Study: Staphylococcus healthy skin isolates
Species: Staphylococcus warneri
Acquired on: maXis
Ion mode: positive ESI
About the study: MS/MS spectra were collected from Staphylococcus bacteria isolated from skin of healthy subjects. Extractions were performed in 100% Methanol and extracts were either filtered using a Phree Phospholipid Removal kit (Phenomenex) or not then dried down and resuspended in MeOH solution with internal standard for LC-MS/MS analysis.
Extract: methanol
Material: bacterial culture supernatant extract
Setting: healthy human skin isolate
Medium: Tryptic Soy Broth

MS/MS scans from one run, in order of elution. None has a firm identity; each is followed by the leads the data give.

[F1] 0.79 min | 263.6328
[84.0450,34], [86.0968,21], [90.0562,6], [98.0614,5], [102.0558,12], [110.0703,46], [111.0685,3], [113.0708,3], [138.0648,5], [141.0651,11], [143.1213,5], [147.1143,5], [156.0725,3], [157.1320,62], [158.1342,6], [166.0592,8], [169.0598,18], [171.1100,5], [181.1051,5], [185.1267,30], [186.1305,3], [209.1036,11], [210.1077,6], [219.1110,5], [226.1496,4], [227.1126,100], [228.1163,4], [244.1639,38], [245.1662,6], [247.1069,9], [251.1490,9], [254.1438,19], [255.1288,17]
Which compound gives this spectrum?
No confident match or formula.

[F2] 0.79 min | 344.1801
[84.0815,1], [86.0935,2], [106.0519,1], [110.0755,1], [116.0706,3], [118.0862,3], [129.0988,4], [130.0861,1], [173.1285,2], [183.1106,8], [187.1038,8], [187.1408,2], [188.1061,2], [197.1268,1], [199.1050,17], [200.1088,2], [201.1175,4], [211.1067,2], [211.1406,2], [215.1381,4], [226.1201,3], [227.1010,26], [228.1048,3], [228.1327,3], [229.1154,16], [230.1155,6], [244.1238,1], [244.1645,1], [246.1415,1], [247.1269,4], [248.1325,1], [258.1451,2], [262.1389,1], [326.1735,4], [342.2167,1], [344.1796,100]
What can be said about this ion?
Fragment formulas: 247.1269 C10H19N2O5+, 229.1154 C10H17N2O4+, 227.1010 C10H15N2O4+, 183.1106 C9H15N2O2+. [M+H]+ of C15H25N3O6; a weak lead is Pro-Glu-Val, CC(C)C(NC(=O)C(CCC(=O)O)NC(=O)C1CCCN1)C(=O)O or something close to it. Estimated probability 0.60.
Ranked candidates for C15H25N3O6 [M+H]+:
- Pro-Glu-Val, CC(C)C(NC(=O)C(CCC(=O)O)NC(=O)C1CCCN1)C(=O)O, p=0.60
- not listed, p=0.40

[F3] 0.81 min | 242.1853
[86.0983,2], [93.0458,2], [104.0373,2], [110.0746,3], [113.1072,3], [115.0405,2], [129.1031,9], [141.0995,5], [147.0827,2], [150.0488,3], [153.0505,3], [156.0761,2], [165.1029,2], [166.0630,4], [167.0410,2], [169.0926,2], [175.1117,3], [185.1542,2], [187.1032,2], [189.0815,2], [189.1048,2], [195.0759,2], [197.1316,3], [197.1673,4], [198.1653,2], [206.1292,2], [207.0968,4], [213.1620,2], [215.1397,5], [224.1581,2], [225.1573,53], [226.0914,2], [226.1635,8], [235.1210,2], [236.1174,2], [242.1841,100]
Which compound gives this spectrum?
Ion formula probably C12H24N3O2+. A better scan would help confirm this. Estimated probability 0.79.

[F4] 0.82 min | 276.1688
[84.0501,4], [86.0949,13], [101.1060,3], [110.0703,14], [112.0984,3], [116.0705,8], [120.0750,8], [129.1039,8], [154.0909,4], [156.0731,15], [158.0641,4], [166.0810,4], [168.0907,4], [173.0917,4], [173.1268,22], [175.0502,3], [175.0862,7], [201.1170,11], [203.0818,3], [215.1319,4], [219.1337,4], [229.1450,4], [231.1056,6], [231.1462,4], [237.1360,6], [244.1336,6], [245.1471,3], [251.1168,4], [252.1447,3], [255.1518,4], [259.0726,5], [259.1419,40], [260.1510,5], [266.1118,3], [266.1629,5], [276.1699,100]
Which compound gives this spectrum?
Likely formula C15H21N3O2 ([M+H]+, ion C15H22N3O2+). A better scan would help confirm this. Estimated probability 0.72.

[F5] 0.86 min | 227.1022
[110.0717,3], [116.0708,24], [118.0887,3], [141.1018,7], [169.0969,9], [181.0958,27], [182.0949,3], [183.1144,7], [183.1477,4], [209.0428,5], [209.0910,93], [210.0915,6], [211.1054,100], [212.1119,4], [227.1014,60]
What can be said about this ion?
Fragment formulas: 209.0910 C10H13N2O3+, 181.0958 C9H13N2O2+, 169.0969 C8H13N2O2+, 116.0708 C5H10NO2+. Ion formula probably C10H15N2O4+. Estimated probability 0.66.
Ranked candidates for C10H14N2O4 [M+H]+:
- Cyclo(Pro-Glu), O=C(O)CCC1NC(=O)C2CCCN2C1=O, p=0.35
- not listed, p=0.65

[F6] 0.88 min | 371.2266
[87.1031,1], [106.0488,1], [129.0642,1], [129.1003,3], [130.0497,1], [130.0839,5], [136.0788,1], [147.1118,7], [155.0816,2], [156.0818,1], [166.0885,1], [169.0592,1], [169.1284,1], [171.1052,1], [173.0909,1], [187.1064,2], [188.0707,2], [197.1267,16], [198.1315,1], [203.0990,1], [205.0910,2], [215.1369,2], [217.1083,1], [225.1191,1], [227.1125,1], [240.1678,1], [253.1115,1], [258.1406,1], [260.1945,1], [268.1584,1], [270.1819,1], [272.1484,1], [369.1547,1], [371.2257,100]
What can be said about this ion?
Fragment formulas: 197.1267 C10H17N2O2+, 188.0707 C11H10NO2+, 147.1118 C6H15N2O2+, 129.1003 C6H13N2O+. Likely formula C17H30N4O5 ([M+H]+, ion C17H31N4O5+). Estimated probability 0.78.
Ranked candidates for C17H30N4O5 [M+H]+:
- Pyroglutamylisoleucyllysine, CCC(C)C(NC(=O)C1CCC(=O)N1)C(=O)NC(CCCCN)C(=O)O, p=0.11
- PyroGlu-Leu-Lys, CC(C)CC(NC(=O)C1CCC(=O)N1)C(=O)NC(CCCCN)C(=O)O, p=0.11
- not listed, p=0.78

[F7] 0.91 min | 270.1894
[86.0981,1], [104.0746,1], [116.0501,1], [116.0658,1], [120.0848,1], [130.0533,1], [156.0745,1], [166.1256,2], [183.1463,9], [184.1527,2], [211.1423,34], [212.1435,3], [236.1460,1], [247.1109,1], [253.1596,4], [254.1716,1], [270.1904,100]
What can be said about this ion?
Ion formula probably C12H24N5O2+. A better scan would help confirm this. Estimated probability 0.72.
Ranked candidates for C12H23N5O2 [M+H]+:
- cyclo(L-Leu-Arg), CC(C)CC1NC(=O)C(CCCNC(=N)N)NC1=O, p=0.24
- CCC(C)C1NC(=O)C(CCCNC(=N)N)NC1=O (in silico), p=0.03
- not listed, p=0.73

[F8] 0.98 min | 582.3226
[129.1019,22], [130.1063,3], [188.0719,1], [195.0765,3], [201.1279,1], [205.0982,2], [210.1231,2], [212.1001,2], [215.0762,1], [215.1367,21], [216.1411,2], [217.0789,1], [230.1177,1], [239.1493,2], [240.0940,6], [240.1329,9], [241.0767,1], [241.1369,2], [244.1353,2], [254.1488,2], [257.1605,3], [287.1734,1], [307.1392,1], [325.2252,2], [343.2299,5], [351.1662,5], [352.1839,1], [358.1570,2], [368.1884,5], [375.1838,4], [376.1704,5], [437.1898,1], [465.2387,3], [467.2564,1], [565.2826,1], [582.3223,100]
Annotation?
Likely formula C26H43N7O8 ([M+H]+, ion C26H44N7O8+). Estimated probability 0.82.
Ranked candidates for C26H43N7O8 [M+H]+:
- CC(C)C(NC(=O)C1CCCN1C(=O)C(CCCCN)NC(=O)C(CCC(N)=O)NC(=O)C1CCC(=O)N1)C(=O)O (in silico), p=0.15
- not listed, p=0.85

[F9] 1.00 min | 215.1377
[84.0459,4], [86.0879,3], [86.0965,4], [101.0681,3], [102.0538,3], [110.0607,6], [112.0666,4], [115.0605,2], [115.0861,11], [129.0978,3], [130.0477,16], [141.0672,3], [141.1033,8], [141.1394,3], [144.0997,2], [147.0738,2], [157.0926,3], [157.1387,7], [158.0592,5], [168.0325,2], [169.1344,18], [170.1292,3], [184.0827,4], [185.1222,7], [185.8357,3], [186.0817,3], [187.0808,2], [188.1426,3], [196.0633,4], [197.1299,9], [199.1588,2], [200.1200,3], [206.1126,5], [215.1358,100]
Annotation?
Losses from the precursor: CH2O2 to 169.1344, C5H8 to 147.0738, C2H2O3 to 141.1394, C5H7NO3 to 86.0965. By mass alone: 115.0861 C5H11N2O+, 102.0538 C4H8NO2+, 86.0965 C5H12N+. Commonly read as 86.0965 (leucine or isoleucine immonium), though other structures fit.

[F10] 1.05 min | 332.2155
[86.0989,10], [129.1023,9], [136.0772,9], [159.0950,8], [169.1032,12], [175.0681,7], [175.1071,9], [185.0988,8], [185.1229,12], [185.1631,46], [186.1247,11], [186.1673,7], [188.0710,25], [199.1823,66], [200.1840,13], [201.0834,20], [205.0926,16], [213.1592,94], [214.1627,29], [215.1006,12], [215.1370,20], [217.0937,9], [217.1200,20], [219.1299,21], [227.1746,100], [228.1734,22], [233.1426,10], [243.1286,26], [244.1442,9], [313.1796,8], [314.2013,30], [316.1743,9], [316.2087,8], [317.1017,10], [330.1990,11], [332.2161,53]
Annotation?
Likely formula C15H29N3O5 ([M+H]+, ion C15H30N3O5+). A better scan would help confirm this. Estimated probability 0.81.

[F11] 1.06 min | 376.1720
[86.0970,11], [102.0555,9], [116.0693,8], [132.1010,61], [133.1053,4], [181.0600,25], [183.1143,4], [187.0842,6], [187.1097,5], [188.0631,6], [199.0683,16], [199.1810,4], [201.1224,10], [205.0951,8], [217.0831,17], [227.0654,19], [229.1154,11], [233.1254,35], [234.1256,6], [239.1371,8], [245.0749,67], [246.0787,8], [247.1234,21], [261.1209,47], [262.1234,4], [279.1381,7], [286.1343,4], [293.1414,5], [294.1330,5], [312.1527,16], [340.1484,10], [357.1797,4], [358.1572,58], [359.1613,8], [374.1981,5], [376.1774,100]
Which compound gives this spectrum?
Losses from the precursor: 2 H2O to 340.1484. By mass alone: 116.0693 C5H10NO2+, 102.0555 C4H8NO2+, 86.0970 C5H12N+. Commonly read as 86.0970 (leucine or isoleucine immonium), though other structures fit.

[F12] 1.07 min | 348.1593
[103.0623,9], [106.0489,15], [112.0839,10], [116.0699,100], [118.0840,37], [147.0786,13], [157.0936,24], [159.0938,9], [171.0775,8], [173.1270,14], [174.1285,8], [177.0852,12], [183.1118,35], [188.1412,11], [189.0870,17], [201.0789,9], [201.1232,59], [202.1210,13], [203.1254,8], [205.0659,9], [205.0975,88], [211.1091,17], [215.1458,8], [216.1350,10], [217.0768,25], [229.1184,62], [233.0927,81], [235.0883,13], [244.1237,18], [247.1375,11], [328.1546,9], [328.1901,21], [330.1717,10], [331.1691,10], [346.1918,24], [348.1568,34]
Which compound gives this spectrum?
Assigned ions: 205.0975 C11H13N2O2+, 116.0699 C5H10NO2+. Ion formula probably C14H26N3O5S+. Estimated probability 0.59.
Ranked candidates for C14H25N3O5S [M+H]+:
- Thr-Met-Pro, CSCCC(NC(=O)C(N)C(C)O)C(=O)N1CCCC1C(=O)O, p=0.14
- not listed, p=0.86

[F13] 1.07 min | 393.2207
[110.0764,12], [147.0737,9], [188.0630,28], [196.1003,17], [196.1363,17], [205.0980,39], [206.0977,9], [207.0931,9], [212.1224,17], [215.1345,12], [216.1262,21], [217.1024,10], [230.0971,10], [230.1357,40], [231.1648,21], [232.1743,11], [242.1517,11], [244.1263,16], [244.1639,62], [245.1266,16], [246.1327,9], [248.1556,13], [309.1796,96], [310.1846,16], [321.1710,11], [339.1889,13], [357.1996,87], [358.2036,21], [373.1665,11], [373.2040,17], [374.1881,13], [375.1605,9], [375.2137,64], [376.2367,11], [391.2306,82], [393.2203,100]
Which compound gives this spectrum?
Ion formula probably C17H33N2O8+. A better scan would help confirm this. Estimated probability 0.87.

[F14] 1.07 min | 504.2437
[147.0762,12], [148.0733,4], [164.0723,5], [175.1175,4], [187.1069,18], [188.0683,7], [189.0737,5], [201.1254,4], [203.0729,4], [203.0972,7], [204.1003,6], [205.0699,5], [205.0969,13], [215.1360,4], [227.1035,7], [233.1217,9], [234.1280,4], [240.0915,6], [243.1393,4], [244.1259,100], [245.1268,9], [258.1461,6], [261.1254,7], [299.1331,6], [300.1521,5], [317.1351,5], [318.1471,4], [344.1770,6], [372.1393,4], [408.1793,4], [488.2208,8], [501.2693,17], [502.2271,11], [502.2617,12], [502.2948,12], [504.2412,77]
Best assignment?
Likely formula C24H33N5O7 ([M+H]+, ion C24H34N5O7+). A better scan would help confirm this. Estimated probability 0.89.
Ranked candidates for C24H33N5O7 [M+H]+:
- NC(=O)CCC(NC(=O)C1CCCN1C(=O)C(Cc1ccc(O)cc1)NC(=O)C1CCCN1)C(=O)O (in silico), p=0.13
- not listed, p=0.87

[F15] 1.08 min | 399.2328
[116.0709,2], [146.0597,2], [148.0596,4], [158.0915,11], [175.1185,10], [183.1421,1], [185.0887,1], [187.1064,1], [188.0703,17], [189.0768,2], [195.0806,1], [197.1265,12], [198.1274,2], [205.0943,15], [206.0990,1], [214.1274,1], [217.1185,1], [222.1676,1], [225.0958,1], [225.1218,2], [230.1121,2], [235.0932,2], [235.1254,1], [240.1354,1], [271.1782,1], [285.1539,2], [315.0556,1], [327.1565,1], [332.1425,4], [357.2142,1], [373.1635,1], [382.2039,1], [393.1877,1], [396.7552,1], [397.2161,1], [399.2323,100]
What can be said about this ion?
Ion formula probably C17H31N6O5+. Estimated probability 0.51.

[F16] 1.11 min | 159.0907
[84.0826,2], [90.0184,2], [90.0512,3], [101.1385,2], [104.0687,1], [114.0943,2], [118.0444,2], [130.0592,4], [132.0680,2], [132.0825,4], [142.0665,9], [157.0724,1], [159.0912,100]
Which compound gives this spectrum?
Ion formula C10H11N2+; adduct and structure open. A better scan would help confirm this.
